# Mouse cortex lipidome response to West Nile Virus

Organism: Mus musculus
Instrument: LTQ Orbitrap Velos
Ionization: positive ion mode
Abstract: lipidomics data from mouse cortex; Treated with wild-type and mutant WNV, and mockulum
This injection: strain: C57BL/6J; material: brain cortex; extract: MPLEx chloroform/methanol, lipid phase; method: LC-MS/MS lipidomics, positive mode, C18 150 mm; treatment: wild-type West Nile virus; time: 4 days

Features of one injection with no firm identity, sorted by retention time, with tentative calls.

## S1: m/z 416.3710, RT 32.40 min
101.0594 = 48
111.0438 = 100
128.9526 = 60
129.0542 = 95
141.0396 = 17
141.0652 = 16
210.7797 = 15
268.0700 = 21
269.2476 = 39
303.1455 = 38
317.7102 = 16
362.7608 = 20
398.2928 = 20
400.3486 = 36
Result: Ion formula probably C24H50NO4+. This scan alone may not settle the call.

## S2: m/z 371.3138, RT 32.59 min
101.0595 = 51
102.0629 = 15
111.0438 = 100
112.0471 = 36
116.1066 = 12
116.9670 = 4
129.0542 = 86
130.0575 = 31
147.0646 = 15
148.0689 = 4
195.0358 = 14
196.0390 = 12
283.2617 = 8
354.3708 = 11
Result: Tentatively Di(2-ethylhexyl) adipate, CCCCC(CC)COC(=O)CCCCC(=O)OCC(CC)CCCC (C22H42O4, [M+H]+). Class: Fatty Acyls. Estimated probability 0.70.
Fragment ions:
101.0595 = C5H9O2+
111.0438 = C6H7O2+
129.0542 = C6H9O3+
147.0646 = C6H11O4+
283.2617 = C18H35O2+ (C4H8O2 lost)
Chance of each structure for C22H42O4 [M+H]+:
Di(2-ethylhexyl) adipate, CCCCC(CC)COC(=O)CCCCC(=O)OCC(CC)CCCC, p=0.70
Dioctyl adipate, CCCCCCCCOC(=O)CCCCC(=O)OCCCCCCCC, p=0.08
not listed, p=0.22

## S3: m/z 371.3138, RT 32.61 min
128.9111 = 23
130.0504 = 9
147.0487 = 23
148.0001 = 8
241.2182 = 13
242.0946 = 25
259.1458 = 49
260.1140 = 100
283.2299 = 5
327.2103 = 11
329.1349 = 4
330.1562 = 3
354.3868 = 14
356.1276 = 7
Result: Ion formula probably C22H43O4+. This scan alone may not settle the call. Much of the strong signal is not assigned to this ion.

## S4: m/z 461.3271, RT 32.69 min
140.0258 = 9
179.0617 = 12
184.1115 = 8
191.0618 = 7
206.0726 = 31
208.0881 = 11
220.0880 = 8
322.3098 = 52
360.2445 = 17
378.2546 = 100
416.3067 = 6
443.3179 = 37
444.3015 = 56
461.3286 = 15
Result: Losses from the precursor: NH3 to 444.3015, H2O to 443.3179. Candidate ion formulas, none certain: C28H46ClN2O+ (score 0.55, explains 100%). The first would be C28H45ClN2O as [M+H]+. Under C28H46ClN2O+: peaks explained: 444.3015 C28H43ClNO+, 443.3179 C28H44ClN2+, 416.3067 C27H43ClN+, 378.2546 C23H37ClNO+, 360.2445 C23H35ClN+, 322.3098 C21H40NO+, 220.0880 C13H15ClN+, 208.0881 C12H15ClN+, 206.0726 C12H13ClN+, 191.0618 C12H12Cl+, 184.1115 C13H14N+, 179.0617 C11H12Cl+, 140.0258 C7H7ClN+.

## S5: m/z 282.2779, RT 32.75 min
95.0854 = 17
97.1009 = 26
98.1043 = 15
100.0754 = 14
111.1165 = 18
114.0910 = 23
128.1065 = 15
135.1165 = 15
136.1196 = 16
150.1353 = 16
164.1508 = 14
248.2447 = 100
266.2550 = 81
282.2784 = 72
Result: Ion formula C18H36NO+; adduct and structure open. Much of the strong signal is not assigned to this ion.

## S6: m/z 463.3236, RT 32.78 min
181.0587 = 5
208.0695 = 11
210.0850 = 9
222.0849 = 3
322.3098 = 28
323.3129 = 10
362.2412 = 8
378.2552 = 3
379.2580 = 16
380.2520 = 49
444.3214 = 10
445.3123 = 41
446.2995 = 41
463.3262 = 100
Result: Losses from the precursor: NH3 to 446.2995. Candidate ion formulas, none certain: C23H44N4NaO4+ (score 0.42, explains 89%).

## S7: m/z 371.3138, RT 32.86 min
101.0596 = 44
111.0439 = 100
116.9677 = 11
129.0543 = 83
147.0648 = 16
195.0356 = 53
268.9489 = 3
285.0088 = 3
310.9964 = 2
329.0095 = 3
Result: Likely Di(2-ethylhexyl) adipate, CCCCC(CC)COC(=O)CCCCC(=O)OCC(CC)CCCC or a close isomer (C22H42O4, [M+H]+). Estimated probability 0.71.
Fragment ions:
101.0596 = C5H9O2+
111.0439 = C6H7O2+
129.0543 = C6H9O3+
147.0648 = C6H11O4+
Chance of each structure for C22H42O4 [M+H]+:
Di(2-ethylhexyl) adipate, CCCCC(CC)COC(=O)CCCCC(=O)OCC(CC)CCCC, p=0.39
Dioctyl adipate, CCCCCCCCOC(=O)CCCCC(=O)OCCCCCCCC, p=0.05
not listed, p=0.56

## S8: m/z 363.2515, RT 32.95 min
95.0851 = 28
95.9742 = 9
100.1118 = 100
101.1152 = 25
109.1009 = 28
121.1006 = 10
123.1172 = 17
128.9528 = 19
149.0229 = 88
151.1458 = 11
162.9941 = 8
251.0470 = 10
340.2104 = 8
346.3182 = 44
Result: Low-mass fragments fit 123.1172 C9H15+, 121.1006 C9H13+, 109.1009 C8H13+, 100.1118 C6H14N+, 95.0851 C7H11+.

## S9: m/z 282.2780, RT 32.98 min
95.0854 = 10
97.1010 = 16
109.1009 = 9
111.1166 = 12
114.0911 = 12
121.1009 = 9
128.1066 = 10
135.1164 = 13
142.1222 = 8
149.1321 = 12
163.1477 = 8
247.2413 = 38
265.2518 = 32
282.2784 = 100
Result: A weak lead: FA 18:1 amide, C18H35NO, [M+H]+. Estimated probability 0.53.
Fragment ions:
95.0854 = C7H11+ (C11H25NO lost)
97.1010 = C7H13+ (C11H23NO lost)
109.1009 = C8H13+ (C10H23NO lost)
111.1166 = C8H15+ (C10H21NO lost)
114.0911 = C6H12NO+ (C12H24 lost)
121.1009 = C9H13+ (C9H23NO lost)
128.1066 = C7H14NO+ (C11H22 lost)
135.1164 = C10H15+ (C8H21NO lost)
142.1222 = C8H16NO+ (C10H20 lost)
149.1321 = C11H17+ (C7H19NO lost)
247.2413 = C18H31+ (H2O + NH3 lost)
265.2518 = C18H33O+ (NH3 lost)
282.2784 = C18H36NO+ (precursor)

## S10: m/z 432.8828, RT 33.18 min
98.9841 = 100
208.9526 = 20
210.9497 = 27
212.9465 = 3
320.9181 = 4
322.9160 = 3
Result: Likely inorganic or metal-containing ion. Estimated probability 0.80.

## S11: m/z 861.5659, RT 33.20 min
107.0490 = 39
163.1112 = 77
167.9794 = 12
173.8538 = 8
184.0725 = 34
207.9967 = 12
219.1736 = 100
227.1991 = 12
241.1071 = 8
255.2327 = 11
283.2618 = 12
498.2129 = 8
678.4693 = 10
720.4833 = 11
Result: Low-mass fragments fit 163.1112 C11H15O+, 107.0490 C7H7O+.

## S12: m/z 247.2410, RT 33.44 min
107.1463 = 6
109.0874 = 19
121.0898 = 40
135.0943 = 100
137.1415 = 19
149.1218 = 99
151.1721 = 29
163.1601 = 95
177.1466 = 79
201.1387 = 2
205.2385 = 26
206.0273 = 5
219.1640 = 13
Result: Ion formula C18H31+; adduct and structure open. This scan alone may not settle the call. Much of the strong signal is not assigned to this ion.

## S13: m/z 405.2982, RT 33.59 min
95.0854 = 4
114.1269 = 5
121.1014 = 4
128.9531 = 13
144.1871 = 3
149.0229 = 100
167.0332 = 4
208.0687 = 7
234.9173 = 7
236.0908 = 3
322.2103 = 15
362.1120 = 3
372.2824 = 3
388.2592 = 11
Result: Ion formula probably C25H41O4+. Estimated probability 0.66.
Fragment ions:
95.0854 = C7H11+
149.0229 = C8H5O3+

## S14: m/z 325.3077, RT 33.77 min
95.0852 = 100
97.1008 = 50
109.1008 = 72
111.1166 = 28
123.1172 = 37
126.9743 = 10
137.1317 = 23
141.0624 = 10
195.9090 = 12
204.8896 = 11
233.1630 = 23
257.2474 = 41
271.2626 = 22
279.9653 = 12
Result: Ion formula probably C21H41O2+. Estimated probability 0.79.
Fragment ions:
95.0852 = C7H11+
97.1008 = C7H13+
109.1008 = C8H13+
111.1166 = C8H15+
123.1172 = C9H15+
137.1317 = C10H17+ (C11H24O2 lost)
257.2474 = C16H33O2+ (C5H8 lost)
271.2626 = C17H35O2+ (C4H6 lost)

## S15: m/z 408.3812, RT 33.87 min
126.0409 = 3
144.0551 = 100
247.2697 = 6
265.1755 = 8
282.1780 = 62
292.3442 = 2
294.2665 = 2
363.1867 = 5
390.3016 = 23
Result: Ion formula C26H50NO2+; adduct and structure open. This scan alone may not settle the call. Much of the strong signal is not assigned to this ion.

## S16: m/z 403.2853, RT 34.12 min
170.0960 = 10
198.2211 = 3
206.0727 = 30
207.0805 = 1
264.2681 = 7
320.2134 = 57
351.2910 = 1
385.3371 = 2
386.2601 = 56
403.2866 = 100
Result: Losses from the precursor: NH3 to 386.2601. Candidate ion formulas, none certain: C25H40ClN2+ (score 0.51, explains 96%). The first would be C25H39ClN2 as [M+H]+. Under C25H40ClN2+: fragment formulas: 386.2601 C25H37ClN+, 320.2134 C20H31ClN+, 264.2681 C18H34N+, 206.0727 C12H13ClN+, 198.2211 C13H28N+, 170.0960 C12H12N+.

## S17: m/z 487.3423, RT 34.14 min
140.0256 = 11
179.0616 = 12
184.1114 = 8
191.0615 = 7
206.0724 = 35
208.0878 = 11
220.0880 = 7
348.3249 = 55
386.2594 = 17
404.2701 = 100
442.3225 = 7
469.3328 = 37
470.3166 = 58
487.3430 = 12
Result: Losses from the precursor: NH3 to 470.3166, H2O to 469.3328. Candidate ion formulas, none certain: C30H48ClN2O+ (score 0.49, explains 100%).

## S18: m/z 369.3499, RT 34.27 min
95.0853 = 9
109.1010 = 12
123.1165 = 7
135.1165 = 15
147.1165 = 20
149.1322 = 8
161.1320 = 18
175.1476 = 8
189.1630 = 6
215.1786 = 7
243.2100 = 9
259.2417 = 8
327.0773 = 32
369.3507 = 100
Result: Ion formula C27H45+; adduct and structure open. Estimated probability 1.00.
Fragment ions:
95.0853 = C7H11+
109.1010 = C8H13+
123.1165 = C9H15+
135.1165 = C10H15+
147.1165 = C11H15+
149.1322 = C11H17+
161.1320 = C12H17+
175.1476 = C13H19+ (C14H26 lost)
189.1630 = C14H21+ (C13H24 lost)
215.1786 = C16H23+ (C11H22 lost)
243.2100 = C18H27+ (C9H18 lost)
259.2417 = C19H31+ (C8H14 lost)
369.3507 = C27H45+ (precursor)
Chance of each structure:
Cholesterol, CC(C)CCCC(C)C1CCC2C3CC=C4CC(O)CCC4(C)C3CCC12C as [M+H-H2O]+, p=0.30
5-beta-cholestan-3-beta,6-beta-diol, CC(C)CCCC(C)C1CCC2C3CC(O)C4CC(O)CCC4(C)C3CCC12C as [M+H-2H2O]+, p=0.09
CC(C)CCCC(C)C1CCC2C3CCC4CC(O)CC(O)C4(C)C3CCC12C as [M+H-2H2O]+, p=0.04
5beta-cholestane-3alpha,7alpha-diol, CC(C)CCCC(C)C1CCC2C3C(O)CC4CC(O)CCC4(C)C3CCC12C as [M+H-2H2O]+, p=0.03
not listed, p=0.54

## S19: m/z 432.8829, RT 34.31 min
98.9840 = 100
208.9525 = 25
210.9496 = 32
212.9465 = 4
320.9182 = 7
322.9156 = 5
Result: Likely inorganic or metal-containing ion. Estimated probability 0.80.

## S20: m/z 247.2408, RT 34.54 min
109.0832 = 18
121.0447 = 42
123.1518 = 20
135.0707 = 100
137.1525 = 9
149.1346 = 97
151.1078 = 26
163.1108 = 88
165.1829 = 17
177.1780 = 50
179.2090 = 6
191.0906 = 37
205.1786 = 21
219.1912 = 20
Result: Ion formula C18H31+; adduct and structure open. This scan alone may not settle the call. Much of the strong signal is not assigned to this ion.

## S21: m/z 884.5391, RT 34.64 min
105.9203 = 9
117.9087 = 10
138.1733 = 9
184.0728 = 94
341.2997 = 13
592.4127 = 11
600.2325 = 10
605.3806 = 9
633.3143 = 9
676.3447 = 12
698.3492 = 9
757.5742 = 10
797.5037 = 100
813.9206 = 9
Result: Ion formula probably C50H79NO10P+.

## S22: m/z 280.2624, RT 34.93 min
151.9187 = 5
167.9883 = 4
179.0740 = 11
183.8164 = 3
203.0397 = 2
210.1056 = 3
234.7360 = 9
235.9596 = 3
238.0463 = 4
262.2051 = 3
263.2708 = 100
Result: Ion formula C18H34NO+; adduct and structure open. This scan alone may not settle the call. Much of the strong signal is not assigned to this ion.

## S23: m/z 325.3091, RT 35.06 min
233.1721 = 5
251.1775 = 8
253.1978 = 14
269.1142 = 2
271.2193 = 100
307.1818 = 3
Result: Ion formula C21H41O2+; adduct and structure open. This scan alone may not settle the call. Much of the strong signal is not assigned to this ion.

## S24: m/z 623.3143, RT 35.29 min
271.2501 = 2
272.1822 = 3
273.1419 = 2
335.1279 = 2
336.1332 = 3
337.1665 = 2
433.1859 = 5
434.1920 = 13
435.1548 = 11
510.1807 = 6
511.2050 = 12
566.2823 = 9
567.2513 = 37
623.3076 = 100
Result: Ion formula probably C33H51O7P2+. What was isolated is the M+2 isotope of that ion.

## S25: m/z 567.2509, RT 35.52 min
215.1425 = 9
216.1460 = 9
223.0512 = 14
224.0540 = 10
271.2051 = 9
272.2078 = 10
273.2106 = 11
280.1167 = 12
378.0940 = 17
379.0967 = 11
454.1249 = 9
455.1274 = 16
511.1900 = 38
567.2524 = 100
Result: Losses from the precursor: C4H8 to 511.1900.

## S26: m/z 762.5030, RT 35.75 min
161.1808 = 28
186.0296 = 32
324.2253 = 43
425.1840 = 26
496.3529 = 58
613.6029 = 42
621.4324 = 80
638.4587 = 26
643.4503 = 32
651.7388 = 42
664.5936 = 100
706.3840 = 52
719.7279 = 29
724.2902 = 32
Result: Ion formula C43H73NO8P+; adduct and structure open. This scan alone may not settle the call.

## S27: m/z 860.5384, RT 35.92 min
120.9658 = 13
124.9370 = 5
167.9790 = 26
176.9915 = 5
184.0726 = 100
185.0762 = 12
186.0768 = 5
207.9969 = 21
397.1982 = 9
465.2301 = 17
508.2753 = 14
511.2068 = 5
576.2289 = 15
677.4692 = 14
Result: Ion formula probably C48H79NO10P+. This ion alone may not settle the call. Estimated probability 0.84.
Fragment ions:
184.0726 = C5H15NO4P+
465.2301 = C31H31NO3+•
511.2068 = C25H36O9P+
677.4692 = C43H66O4P+ (C5H13NO6 lost)

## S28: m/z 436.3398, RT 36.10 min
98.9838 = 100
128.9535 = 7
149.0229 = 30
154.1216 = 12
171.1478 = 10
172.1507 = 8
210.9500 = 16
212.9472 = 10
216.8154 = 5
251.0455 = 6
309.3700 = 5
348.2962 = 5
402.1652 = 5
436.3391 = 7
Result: Ion formula probably C26H46NO4+. This scan alone may not settle the call. Much of the strong signal is not assigned to this ion.

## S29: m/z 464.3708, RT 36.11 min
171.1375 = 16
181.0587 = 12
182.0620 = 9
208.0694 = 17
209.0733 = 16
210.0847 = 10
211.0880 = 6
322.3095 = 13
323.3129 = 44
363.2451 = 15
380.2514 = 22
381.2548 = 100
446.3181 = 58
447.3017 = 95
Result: Ion formula C28H50NO4+; adduct and structure open. This scan alone may not settle the call. Much of the strong signal is not assigned to this ion.
